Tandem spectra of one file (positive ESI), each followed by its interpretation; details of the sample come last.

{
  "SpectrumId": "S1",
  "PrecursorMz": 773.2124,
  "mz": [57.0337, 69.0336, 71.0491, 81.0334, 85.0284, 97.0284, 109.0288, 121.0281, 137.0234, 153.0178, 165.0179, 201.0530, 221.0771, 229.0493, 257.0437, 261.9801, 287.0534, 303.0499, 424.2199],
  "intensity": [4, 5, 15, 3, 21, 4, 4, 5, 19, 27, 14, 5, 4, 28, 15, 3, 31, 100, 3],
  "ann": ["C3H5O+", "C4H5O+", "C4H7O+", "", "C4H5O2+", "", "C6H5O2+", "C7H5O2+", "C7H5O3+", "C7H5O4+", "C8H5O4+", "", "", "C13H9O4+", "C14H9O5+", "", "", "C15H11O7+", ""]
}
Composition C33H41O21+; not identified further. A better scan would help confirm this.

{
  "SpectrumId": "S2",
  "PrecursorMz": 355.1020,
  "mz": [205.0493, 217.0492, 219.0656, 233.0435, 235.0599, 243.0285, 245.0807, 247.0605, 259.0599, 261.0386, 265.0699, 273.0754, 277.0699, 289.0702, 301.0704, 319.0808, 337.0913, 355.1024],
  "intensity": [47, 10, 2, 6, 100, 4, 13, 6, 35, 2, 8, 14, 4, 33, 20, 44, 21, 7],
  "ann": ["C11H9O4+ (C5H10O5 lost)", "C12H9O4+ (C4H10O5 lost)", "", "C12H9O5+ (C4H10O4 lost)", "C12H11O5+ (C4H8O4 lost)", "C13H7O5+ (C3H12O4 lost)", "C14H13O4+ (C2H6O5 lost)", "C13H11O5+ (C3H8O4 lost)", "C14H11O5+ (C2H8O4 lost)", "", "C13H13O6+ (C3H6O3 lost)", "C15H13O5+ (CH6O4 lost)", "", "C15H13O6+ (CH6O3 lost)", "C16H13O6+ (3 H2O lost)", "C16H15O7+ (2 H2O lost)", "C16H17O8+ (H2O lost)", "C16H19O9+ precursor"]
}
Tentatively Biflorin, Cc1cc(=O)c2c(O)c(C3OC(CO)C(O)C(O)C3O)c(O)cc2o1 or a related isomer (C16H18O9, [M+H]+).
Structure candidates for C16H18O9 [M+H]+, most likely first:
  Biflorin, Cc1cc(=O)c2c(O)c(C3OC(CO)C(O)C(O)C3O)c(O)cc2o1 37%
  Isobiflorin, Cc1cc(=O)c2c(O)cc(O)c(C3OC(CO)C(O)C(O)C3O)c2o1 21%
  not listed 42%

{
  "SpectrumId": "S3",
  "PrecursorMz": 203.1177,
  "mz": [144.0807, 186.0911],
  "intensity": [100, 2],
  "ann": ["C10H10N+ (C2H5NO lost)", ""]
}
[M+H]+ of C12H14N2O; best candidate, uncertain: N-Acetyltryptamine, CC(=O)NCCc1c[nH]c2ccccc12. Class: Indoles and derivatives.
Structure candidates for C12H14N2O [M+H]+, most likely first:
  N-Acetyltryptamine, CC(=O)NCCc1c[nH]c2ccccc12 57%
  not listed 43%

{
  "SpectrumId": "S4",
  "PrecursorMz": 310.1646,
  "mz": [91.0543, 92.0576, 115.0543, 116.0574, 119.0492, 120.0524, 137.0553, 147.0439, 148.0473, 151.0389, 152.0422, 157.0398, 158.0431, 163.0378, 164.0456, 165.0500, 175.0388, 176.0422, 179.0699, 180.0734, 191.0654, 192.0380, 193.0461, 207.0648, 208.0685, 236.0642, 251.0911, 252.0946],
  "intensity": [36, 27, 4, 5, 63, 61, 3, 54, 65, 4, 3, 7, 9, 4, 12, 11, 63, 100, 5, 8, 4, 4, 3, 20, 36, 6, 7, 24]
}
Composition C16H24NO5+; not identified further. Some main peaks are unassigned, so the spectrum may be mixed.

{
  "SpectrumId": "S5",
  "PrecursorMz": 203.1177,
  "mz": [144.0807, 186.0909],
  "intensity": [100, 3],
  "ann": ["C10H10N+ (C2H5NO lost)", ""]
}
[M+H]+ of C12H14N2O; best candidate, uncertain: N-Acetyltryptamine, CC(=O)NCCc1c[nH]c2ccccc12.
Structure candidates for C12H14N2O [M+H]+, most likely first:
  N-Acetyltryptamine, CC(=O)NCCc1c[nH]c2ccccc12 57%
  not listed 43%

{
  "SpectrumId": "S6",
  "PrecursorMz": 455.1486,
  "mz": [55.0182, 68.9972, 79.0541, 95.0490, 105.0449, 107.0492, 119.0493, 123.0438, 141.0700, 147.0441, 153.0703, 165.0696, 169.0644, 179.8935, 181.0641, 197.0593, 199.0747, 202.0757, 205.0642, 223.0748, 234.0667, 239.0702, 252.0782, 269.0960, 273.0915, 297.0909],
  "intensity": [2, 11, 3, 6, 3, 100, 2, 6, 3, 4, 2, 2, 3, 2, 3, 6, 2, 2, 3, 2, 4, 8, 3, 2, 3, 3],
  "ann": ["", "C3HO2+", "", "C6H7O+", "", "C7H7O+", "", "C7H7O2+", "", "", "", "", "", "", "", "C13H9O2+", "", "", "", "", "", "C15H11O3+", "", "", "", ""]
}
Tentatively epsilon-viniferin, Oc1ccc(C=Cc2cc(O)cc3c2C(c2cc(O)cc(O)c2)C(c2ccc(O)cc2)O3)cc1 or a related isomer (C28H22O6, [M+H]+).
Structure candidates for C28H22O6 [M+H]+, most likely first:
  epsilon-viniferin, Oc1ccc(C=Cc2cc(O)cc3c2C(c2cc(O)cc(O)c2)C(c2ccc(O)cc2)O3)cc1 25%
  Quadrangularin A, Oc1ccc(C=C2c3cc(O)cc(O)c3C(c3ccc(O)cc3)C2c2cc(O)cc(O)c2)cc1 9%
  Pallidol, Oc1ccc(C2c3c(O)cc(O)cc3C3C(c4ccc(O)cc4)c4c(O)cc(O)cc4C23)cc1 8%
  Ampelopsin F, Oc1ccc(C2c3c(O)cc(O)cc3C3c4c(O)cc(O)cc4C2C3c2ccc(O)cc2)cc1 6%
  Oc1ccc(C2c3cc(O)cc(O)c3C3C(c4ccc(O)cc4)c4cc(O)cc(O)c4C23)cc1 3%
  not listed 49%

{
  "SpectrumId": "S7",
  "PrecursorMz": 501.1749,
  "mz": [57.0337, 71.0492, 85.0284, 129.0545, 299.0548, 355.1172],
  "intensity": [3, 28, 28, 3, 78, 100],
  "ann": ["", "C4H7O+", "C4H5O2+", "", "C16H11O6+", "C20H19O6+ (C6H10O4 lost)"]
}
Likely Baohuoside II, CC(C)=CCc1c(O)cc(O)c2c(=O)c(OC3OC(C)C(O)C(O)C3O)c(-c3ccc(O)cc3)oc12 or a close isomer (C26H28O10, [M+H]+). Class: Flavonoids.

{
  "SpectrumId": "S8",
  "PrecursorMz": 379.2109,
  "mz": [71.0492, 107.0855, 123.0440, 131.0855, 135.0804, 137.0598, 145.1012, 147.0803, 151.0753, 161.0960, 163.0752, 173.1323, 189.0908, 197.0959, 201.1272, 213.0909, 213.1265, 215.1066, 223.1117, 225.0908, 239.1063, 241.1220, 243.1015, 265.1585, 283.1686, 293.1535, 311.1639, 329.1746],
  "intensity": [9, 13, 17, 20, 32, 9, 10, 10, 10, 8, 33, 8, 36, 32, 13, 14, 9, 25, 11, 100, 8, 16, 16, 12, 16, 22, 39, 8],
  "ann": ["C4H7O+", "C8H11+", "C7H7O2+", "C10H11+", "C9H11O+", "C8H9O2+", "C11H13+", "C10H11O+", "C9H11O2+", "C11H13O+", "C10H11O2+", "C13H17+", "C12H13O2+ (C9H18O4 lost)", "C14H13O+ (C7H18O5 lost)", "C14H17O+ (C7H14O5 lost)", "", "C15H17O+ (C6H14O5 lost)", "C14H15O2+ (C7H16O4 lost)", "", "", "", "", "", "C19H21O+ (C2H10O5 lost)", "C19H23O2+ (C2H8O4 lost)", "C20H21O2+ (CH10O4 lost)", "C20H23O3+ (CH8O3 lost)", "C20H25O4+ (CH6O2 lost)"]
}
Likely formula C21H30O6 ([M+H]+, ion C21H31O6+).

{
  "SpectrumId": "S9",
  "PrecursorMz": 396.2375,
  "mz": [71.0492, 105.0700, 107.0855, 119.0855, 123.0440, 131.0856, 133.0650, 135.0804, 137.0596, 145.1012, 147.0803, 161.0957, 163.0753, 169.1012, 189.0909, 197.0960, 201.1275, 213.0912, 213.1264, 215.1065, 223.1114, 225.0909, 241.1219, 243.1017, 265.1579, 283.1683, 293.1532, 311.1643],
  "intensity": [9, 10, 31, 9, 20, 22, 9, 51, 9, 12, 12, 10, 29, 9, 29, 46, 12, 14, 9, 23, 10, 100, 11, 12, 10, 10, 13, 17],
  "ann": ["C4H7O+", "C8H9+", "C8H11+", "C9H11+", "C7H7O2+", "C10H11+", "C9H9O+", "C9H11O+", "C8H9O2+", "C11H13+", "C10H11O+", "C11H13O+", "C10H11O2+", "C13H13+", "C12H13O2+", "C14H13O+ (C7H21NO5 lost)", "C14H17O+ (C7H17NO5 lost)", "C14H13O2+ (C7H21NO4 lost)", "", "C14H15O2+ (C7H19NO4 lost)", "", "", "", "", "C19H21O+ (C2H13NO5 lost)", "C19H23O2+ (C2H11NO4 lost)", "C20H21O2+ (CH13NO4 lost)", "C20H23O3+ (CH11NO3 lost)"]
}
Likely formula C21H30O6 ([M+NH4]+, ion C21H34NO6+).
Structure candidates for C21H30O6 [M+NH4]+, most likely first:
  COC1(CC=C(C)CCC=C2CCC(C(C)(C)O)OC2=O)OC(=O)C=C1C 10%
  not listed 90%
